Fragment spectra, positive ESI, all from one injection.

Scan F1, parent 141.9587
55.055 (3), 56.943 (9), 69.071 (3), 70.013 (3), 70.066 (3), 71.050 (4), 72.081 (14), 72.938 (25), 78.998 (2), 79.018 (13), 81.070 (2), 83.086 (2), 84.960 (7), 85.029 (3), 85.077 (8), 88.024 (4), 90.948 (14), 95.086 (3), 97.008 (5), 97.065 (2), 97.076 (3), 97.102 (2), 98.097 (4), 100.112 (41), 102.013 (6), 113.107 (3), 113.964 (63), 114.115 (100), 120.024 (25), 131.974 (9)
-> Likely iron adduct ion: FeC3H4NO2+. Estimated probability 0.97. Elutes at 2.9 min.

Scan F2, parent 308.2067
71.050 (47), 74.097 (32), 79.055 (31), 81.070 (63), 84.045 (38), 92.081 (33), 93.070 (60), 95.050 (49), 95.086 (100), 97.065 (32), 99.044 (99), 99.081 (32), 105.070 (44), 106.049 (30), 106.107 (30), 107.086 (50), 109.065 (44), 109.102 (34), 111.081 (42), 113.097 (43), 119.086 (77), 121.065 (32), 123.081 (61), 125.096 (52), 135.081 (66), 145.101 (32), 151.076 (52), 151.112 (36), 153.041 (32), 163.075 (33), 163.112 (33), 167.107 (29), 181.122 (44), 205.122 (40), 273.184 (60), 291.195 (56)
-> Best ion formula, uncertain: C14H30NO6+. Estimated probability 0.55. Elutes at 2.9 min.
Assigned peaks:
- 205.122 C13H17O2+
- 181.122 C11H17O2+
- 167.107 C10H15O2+
- 163.112 C11H15O+
- 163.075 C10H11O2+
- 151.112 C10H15O+
- 151.076 C9H11O2+
- 145.101 C11H13+
- 135.081 C9H11O+
- 125.096 C8H13O+
- 123.081 C8H11O+
- 121.065 C8H9O+
- 119.086 C9H11+
- 113.097 C7H13O+
- 111.081 C7H11O+
- 109.102 C8H13+
- 109.065 C7H9O+
- 107.086 C8H11+
- 106.049 C3H8NO3+
- 105.070 C8H9+
- 99.081 C6H11O+
- 99.044 C5H7O2+
- 97.065 C6H9O+
- 95.086 C7H11+
- 95.050 C6H7O+
- 93.070 C7H9+
- 84.045 C4H6NO+
- 81.070 C6H9+
- 79.055 C6H7+
- 74.097 C4H12N+
- 71.050 C4H7O+

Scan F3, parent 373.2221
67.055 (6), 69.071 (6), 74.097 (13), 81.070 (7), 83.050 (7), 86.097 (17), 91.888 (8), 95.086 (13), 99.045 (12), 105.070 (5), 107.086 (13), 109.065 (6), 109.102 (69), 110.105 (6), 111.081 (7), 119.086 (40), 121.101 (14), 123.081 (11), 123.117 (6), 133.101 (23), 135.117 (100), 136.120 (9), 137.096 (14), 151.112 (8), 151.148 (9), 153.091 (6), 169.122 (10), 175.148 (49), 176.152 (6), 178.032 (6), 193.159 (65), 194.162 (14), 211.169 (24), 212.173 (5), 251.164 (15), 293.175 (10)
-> Losses from the precursor: C6H10O5 to 211.169, C6H12O6 to 193.159. Low-mass fragments fit 169.122 C10H17O2+, 153.091 C9H13O2+, 151.148 C11H19+, 151.112 C10H15O+, 137.096 C9H13O+, 135.117 C10H15+, 133.101 C10H13+, 123.117 C9H15+, 123.081 C8H11O+, 121.101 C9H13+, 119.086 C9H11+, 111.081 C7H11O+, 109.102 C8H13+, 109.065 C7H9O+, 107.086 C8H11+, 105.070 C8H9+, 99.045 C5H7O2+, 95.086 C7H11+, 86.097 C5H12N+, 81.070 C6H9+. Commonly read as 86.097 (leucine or isoleucine immonium), though other structures fit. No formula scored well. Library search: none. Elutes at 2.9 min.

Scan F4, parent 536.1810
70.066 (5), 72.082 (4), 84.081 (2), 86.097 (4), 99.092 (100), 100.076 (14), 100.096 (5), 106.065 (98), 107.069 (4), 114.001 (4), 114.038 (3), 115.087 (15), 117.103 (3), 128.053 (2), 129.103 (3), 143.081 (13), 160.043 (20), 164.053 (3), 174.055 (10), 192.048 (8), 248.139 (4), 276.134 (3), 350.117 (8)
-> Tentatively CCN(CCNC(=O)NC(C(=O)NC1C(=O)N2C1SC(C)(C)C2C(=O)O)c1ccccc1)C(=O)C(=O)O or a related isomer (C23H29N5O8S, [M+H]+). Estimated probability 0.53. Elutes at 2.9 min.
Assigned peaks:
- 350.117 C16H20N3O4S+
- 192.048 C10H10NOS+
- 174.055 C10H8NO2+
- 160.043 C6H10NO2S+
- 143.081 C6H11N2O2+
- 115.087 C5H11N2O+
- 114.001 C4H4NOS+
- 106.065 C7H8N+
- 100.076 C5H10NO+
- 99.092 C5H11N2+
- 86.097 C5H12N+
- 72.082 C4H10N+
- 70.066 C4H8N+
Candidates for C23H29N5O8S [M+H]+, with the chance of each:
- CCN(CCNC(=O)NC(C(=O)NC1C(=O)N2C1SC(C)(C)C2C(=O)O)c1ccccc1)C(=O)C(=O)O, p=0.53
- CCN1CCN(C(=O)NC(C(=O)NC(C(=O)O)C2NC(C(=O)O)C(C)(C)S2)c2ccccc2)C(=O)C1=O, p=0.19
- something else, p=0.28

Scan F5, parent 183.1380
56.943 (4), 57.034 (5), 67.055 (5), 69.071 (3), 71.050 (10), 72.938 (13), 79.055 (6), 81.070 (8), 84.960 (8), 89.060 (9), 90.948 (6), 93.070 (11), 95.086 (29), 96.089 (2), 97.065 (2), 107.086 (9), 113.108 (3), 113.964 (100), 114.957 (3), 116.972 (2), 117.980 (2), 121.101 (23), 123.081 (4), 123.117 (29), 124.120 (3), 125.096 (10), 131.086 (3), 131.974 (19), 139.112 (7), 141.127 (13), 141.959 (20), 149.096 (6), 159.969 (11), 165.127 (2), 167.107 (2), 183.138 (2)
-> C11H19O2+; most likely C11H18O2 as [M+H]+. No structure assigned. Some main peaks are unassigned, so the spectrum may be mixed. Elutes at 2.9 min.

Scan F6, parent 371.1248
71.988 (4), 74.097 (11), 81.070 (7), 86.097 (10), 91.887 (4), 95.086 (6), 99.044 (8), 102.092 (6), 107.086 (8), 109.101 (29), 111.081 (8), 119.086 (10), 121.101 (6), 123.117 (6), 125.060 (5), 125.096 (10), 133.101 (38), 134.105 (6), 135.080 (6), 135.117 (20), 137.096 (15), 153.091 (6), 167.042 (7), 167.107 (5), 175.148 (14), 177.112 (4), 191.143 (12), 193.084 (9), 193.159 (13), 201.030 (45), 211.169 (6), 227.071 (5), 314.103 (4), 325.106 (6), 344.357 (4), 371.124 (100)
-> C14H24N2NaO6S+; most likely C14H24N2O6S as [M+Na]+. No structure assigned. Another ion of the same compound would help confirm this. Estimated probability 0.83. Elutes at 2.9 min.
Assigned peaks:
- 371.124 C14H24N2NaO6S+ precursor
- 314.103 C12H21NNaO5S+ (C2H3NO lost)
- 227.071 C9H16NaO3S+
- 211.169 C13H23O2+
- 193.159 C13H21O+
- 193.084 C9H14NaO3+
- 191.143 C13H19O+
- 177.112 C8H17O4+
- 175.148 C13H19+
- 167.107 C10H15O2+
- 167.042 C5H8N2NaO3+
- 153.091 C9H13O2+
- 137.096 C9H13O+
- 135.117 C10H15+
- 135.080 C9H11O+
- 133.101 C10H13+
- 125.096 C8H13O+
- 125.060 C7H9O2+
- 123.117 C9H15+
- 121.101 C9H13+
- 119.086 C9H11+
- 111.081 C7H11O+
- 109.101 C8H13+
- 107.086 C8H11+
- 102.092 C5H12NO+
- 99.044 C5H7O2+
- 95.086 C7H11+
- 86.097 C5H12N+
- 81.070 C6H9+
- 74.097 C4H12N+

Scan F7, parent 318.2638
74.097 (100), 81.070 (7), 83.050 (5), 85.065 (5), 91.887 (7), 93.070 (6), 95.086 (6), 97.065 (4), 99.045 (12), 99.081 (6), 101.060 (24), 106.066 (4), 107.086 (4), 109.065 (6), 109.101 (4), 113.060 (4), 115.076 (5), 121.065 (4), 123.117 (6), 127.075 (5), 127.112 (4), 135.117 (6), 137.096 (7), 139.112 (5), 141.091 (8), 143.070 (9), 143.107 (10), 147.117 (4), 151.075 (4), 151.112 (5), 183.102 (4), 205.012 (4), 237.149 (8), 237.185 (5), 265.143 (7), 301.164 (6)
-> Best ion formula, uncertain: C17H36NO4+. Estimated probability 0.53. Elutes at 2.9 min.
Assigned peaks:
- 237.185 C15H25O2+ (C2H11NO2 lost)
- 151.112 C10H15O+
- 151.075 C9H11O2+
- 143.107 C8H15O2+
- 143.070 C7H11O3+
- 141.091 C8H13O2+
- 139.112 C9H15O+
- 137.096 C9H13O+
- 135.117 C10H15+
- 127.112 C8H15O+
- 127.075 C7H11O2+
- 123.117 C9H15+
- 121.065 C8H9O+
- 115.076 C6H11O2+
- 109.101 C8H13+
- 109.065 C7H9O+
- 107.086 C8H11+
- 106.066 C7H8N+
- 101.060 C5H9O2+
- 99.081 C6H11O+
- 99.045 C5H7O2+
- 97.065 C6H9O+
- 95.086 C7H11+
- 93.070 C7H9+
- 85.065 C5H9O+
- 83.050 C5H7O+
- 81.070 C6H9+
- 74.097 C4H12N+

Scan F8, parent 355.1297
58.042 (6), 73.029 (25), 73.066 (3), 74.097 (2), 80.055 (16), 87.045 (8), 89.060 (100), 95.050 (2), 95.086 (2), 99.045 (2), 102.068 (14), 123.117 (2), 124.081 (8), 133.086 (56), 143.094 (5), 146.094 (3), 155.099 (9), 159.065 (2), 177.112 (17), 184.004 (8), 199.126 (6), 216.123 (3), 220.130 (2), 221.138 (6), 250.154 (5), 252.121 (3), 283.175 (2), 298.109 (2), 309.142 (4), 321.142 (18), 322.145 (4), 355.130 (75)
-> C14H24N2NaO5S+; most likely C14H24N2O5S as [M+Na]+. No structure assigned. Another ion of the same compound would help confirm this. Estimated probability 0.84. Elutes at 2.9 min.
Assigned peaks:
- 355.130 C14H24N2NaO5S+ precursor
- 321.142 C14H22N2NaO5+ (H2S lost)
- 221.138 C10H21O5+
- 177.112 C8H17O4+
- 133.086 C6H13O3+
- 89.060 C4H9O2+
- 87.045 C4H7O2+
- 73.029 C3H5O2+

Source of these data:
Organism or sample type: Homo sapiens
Mass spectrometer: Q Exactive
Study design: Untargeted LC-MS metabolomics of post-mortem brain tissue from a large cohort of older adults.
Material: brain tissue
Project: ROSMAP - U19-600 LCMS Metabolomics Sample Cohort
